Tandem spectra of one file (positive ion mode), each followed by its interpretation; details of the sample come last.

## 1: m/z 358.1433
- DOMINANT (above 33% of base peak): 116.0703 [C5H10NO2+]	167.0812 [C8H11N2O2+]
- INTERMEDIATE (8-33%): 104.0524 [C4H10NS+]	122.0602 [C7H8NO+]
- MINOR (below 8%): 84.0443 [C4H6NO+]	94.0633	120.0794	139.0876	168.0835	195.0763 [C9H11N2O3+]	215.0840 [C9H15N2O2S+]	217.1310
Result: C15H24N3O5S+; most likely C15H23N3O5S as [M+H]+. No structure assigned. Estimated probability 0.84. RT = 112 s.
Chance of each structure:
- CSCCC(NC(=O)C1CCC(=O)N1)C(=O)N1CCCC1C(=O)O as [M+H]+ (in silico) (0.20)
- Glu-Met-Pro, CSCCC(NC(=O)C(N)CCC(=O)O)C(=O)N1CCCC1C(=O)O as [M+H-H2O]+ (0.04)
- none of these (0.76)

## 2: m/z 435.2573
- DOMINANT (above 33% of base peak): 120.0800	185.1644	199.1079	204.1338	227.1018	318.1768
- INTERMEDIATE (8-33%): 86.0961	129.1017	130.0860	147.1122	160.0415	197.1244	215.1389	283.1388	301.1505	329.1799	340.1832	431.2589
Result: By mass alone: 147.1122 C6H15N2O2+, 130.0860 C6H12NO2+, 120.0800 C8H10N+, 86.0961 C5H12N+. Possible markers: 120.0800 (phenylalanine immonium), 86.0961 (leucine or isoleucine immonium). No confident formula. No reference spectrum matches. RT = 113 s

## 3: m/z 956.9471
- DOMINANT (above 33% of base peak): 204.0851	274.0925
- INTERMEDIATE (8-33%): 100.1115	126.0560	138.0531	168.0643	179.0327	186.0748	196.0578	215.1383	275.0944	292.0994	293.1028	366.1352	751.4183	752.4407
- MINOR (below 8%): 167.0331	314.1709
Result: By mass alone: 100.1115 C6H14N+. No confident formula. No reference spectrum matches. RT = 114 s

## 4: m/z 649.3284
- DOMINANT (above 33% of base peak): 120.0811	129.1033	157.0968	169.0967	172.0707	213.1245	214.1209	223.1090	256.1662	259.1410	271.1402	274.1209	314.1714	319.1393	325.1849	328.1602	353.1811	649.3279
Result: By mass alone: 172.0707 C6H10N3O3+, 169.0967 C8H13N2O2+, 157.0968 C7H13N2O2+, 120.0811 C8H10N+. Possible markers: 120.0811 (phenylalanine immonium). No confident formula. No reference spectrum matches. RT = 115 s

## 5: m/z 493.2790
- DOMINANT (above 33% of base peak): 229.2014 [C11H25N4O+]	265.0852 [C17H13O3+]	493.2794 [precursor]
- INTERMEDIATE (8-33%): 112.1128 [C7H14N+]	119.0480 [C8H7O+]	120.0567 [C8H8O+•]	155.1176 [C8H15N2O+]	212.1754 [C11H22N3O+]	214.1925	251.0691 [C16H11O3+]	266.0876	419.1964 [C25H27N2O4+ (C3H10N2 lost)]	464.2517 [C27H34N3O4+ (CH3N lost)]	476.2535 [C28H34N3O4+ (NH3 lost)]
- MINOR (below 8%): 200.1788	252.0765 [C14H10N3O2+]	322.1417	450.2390 [C26H32N3O4+ (C2H5N lost)]
Result: [M+H]+ of C28H36N4O4; a weak lead is O=C1C2c3cc(ccc3OC2c2ccc(O)cc2)C2CC(O)=NCCCN1CCCCNCCCN2 or something close to it. Estimated probability 0.51. RT = 115 s.
Chance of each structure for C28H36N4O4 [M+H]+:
- O=C1C2c3cc(ccc3OC2c2ccc(O)cc2)C2CC(O)=NCCCN1CCCCNCCCN2 (0.35)
- O=C1CC2NCCCNCCCCN(CCCN1)C(=O)C=Cc1ccc(O)c(c1)Oc1ccc2cc1 (0.12)
- O=C1CC2NCCCNCCCCN(CCCN1)C(=O)C1c3c(cccc32)OC1c1ccc(O)cc1 (0.11)
- O=C1CC2NCCCCNCCCN(CCCN1)C(=O)C1c3cc2ccc3OC1c1ccc(O)cc1 (0.06)
- none of these (0.36)

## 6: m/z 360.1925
- DOMINANT (above 33% of base peak): 120.0802 [C8H10N+]	213.1233 [C10H17N2O3+]
- INTERMEDIATE (8-33%): 103.0581	116.0703 [C5H10NO2+]	121.0841	133.0983	135.0808 [C9H11O+]	141.1022 [C7H13N2O+]	147.0798 [C10H11O+]	155.1154	175.1152	183.1092	187.1229 [C12H15N2+]	189.1260 [C11H15N3+•]	200.1404	217.1261	243.0856	255.1735 [C18H23O+]
Result: Tentative composition C19H26N3O4+. A better scan would help confirm this. Estimated probability 0.70. RT = 116 s.
Chance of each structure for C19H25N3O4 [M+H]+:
- Phe-Pro-Pro, NC(Cc1ccccc1)C(=O)N1CCCC1C(=O)N1CCCC1C(=O)O (0.12)
- none of these (0.88)

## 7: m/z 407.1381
- DOMINANT (above 33% of base peak): 106.0650 [C7H8N+]	139.1111 [C9H15O+]	140.0711 [C7H10NO2+]	163.0845	167.1071 [C10H15O2+]
- INTERMEDIATE (8-33%): 86.0952	107.0706	110.0703 [C5H8N3+]	120.0795	132.0797 [C9H10N+]	136.0755 [C8H10NO+]	147.1107	158.0799	159.0910 [C10H11N2+]	160.0423 [C6H10NO2S+]	174.0530	217.0663 [C11H11N3S+•]	259.0670
Result: C18H23N4O5S+; most likely C18H22N4O5S as [M+H]+. No structure assigned. A better scan would help confirm this. Estimated probability 0.75. RT = 116 s.
Chance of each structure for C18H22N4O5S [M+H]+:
- CNC(=O)NC(C(=O)NC1C(=O)N2C1SC(C)(C)C2C(=O)O)c1ccccc1 (0.17)
- CC1(C)SC2C(NC(=O)C(NC(=O)CN)c3ccccc3)C(=O)N2C1C(=O)O (0.13)
- none of these (0.70)

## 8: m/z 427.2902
- DOMINANT (above 33% of base peak): 215.1391 [C10H19N2O3+]
- INTERMEDIATE (8-33%): 86.0954 [C5H12N+]	136.0758 [C8H10NO+]	169.1329 [C9H17N2O+]	183.1484 [C10H19N2O+]	185.1640 [C10H21N2O+]	197.1273 [C10H17N2O2+]	211.1448	216.1386 [C14H18NO+]
- MINOR (below 8%): 116.0702 [C5H10NO2+]	129.1036	170.1355	184.1506	186.1715	201.0689	212.1443	213.1631 [C16H21+]	310.2138
Result: C21H39N4O5+; most likely C21H38N4O5 as [M+H]+. No structure assigned. A better scan would help confirm this. Estimated probability 0.88. RT = 116 s.
Chance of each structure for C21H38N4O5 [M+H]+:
- CC(C)CC(NC(=O)C(N)C(C)C)C(=O)N1CCCC1C(=O)NC(C(=O)O)C(C)C (0.05)
- CCC(C)C(NC(=O)C(N)C(C)C)C(=O)N1CCCC1C(=O)NC(C(=O)O)C(C)C (in silico) (0.04)
- CC(C)CC(N)C(=O)NC(C(=O)N1CCCC1C(=O)NC(C(=O)O)C(C)C)C(C)C (in silico) (0.03)
- none of these (0.88)

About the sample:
Organism or sample type: Mus musculus
Instrument: impact
Material: feces
Genotype: ApoE knockout
Dataset: ApoE-Knockout Mice Hypoxia Antibiotics
